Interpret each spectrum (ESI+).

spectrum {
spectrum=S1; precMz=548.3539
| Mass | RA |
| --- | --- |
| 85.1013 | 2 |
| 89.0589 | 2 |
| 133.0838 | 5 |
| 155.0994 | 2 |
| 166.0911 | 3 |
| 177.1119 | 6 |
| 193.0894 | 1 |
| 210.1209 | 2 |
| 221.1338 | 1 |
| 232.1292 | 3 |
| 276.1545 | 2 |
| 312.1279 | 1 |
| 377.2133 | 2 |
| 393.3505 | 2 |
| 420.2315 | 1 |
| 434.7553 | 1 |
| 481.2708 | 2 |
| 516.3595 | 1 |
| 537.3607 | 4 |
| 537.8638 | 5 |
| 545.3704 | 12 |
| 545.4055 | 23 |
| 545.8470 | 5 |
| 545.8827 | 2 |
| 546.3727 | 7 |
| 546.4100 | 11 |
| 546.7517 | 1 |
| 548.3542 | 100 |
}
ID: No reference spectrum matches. No formula scored well. Small ions: 89.0589 C4H9O2+, 85.1013 C6H13+. Observed at 6.9 min.

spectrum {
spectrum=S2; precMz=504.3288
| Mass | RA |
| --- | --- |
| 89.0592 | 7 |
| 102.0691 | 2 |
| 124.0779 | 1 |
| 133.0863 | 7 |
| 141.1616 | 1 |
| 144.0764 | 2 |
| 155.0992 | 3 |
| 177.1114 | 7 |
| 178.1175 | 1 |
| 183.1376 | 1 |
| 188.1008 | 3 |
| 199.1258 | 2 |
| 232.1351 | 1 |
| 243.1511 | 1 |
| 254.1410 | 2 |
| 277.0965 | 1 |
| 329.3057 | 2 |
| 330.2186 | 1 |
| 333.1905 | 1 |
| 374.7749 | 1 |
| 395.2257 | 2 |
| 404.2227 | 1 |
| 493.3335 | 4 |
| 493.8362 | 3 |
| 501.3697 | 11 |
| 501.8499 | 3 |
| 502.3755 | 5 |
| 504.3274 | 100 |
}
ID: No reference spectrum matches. No formula scored well. Small ions: 144.0764 C5H10N3O2+, 133.0863 C6H13O3+, 89.0592 C4H9O2+. Possible markers: 133.0863 (polyethylene glycol unit), 89.0592 (polyethylene glycol unit). Observed at 6.9 min.

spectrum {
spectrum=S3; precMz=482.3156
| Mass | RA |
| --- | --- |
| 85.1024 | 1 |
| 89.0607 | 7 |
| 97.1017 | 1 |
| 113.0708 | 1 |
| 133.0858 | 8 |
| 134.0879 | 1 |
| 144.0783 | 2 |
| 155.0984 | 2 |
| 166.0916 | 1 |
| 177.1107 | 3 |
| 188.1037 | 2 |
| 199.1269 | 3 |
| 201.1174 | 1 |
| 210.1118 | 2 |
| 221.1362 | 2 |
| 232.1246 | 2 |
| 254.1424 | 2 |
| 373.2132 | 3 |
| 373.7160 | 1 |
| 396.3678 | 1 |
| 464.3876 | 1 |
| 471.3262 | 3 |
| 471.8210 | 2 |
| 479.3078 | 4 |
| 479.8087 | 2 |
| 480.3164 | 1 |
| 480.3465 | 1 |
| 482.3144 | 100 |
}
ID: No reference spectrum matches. No formula scored well. Small ions: 133.0858 C6H13O3+, 113.0708 C5H9N2O+, 97.1017 C7H13+. Possible markers: 133.0858 (polyethylene glycol unit). Observed at 6.9 min.
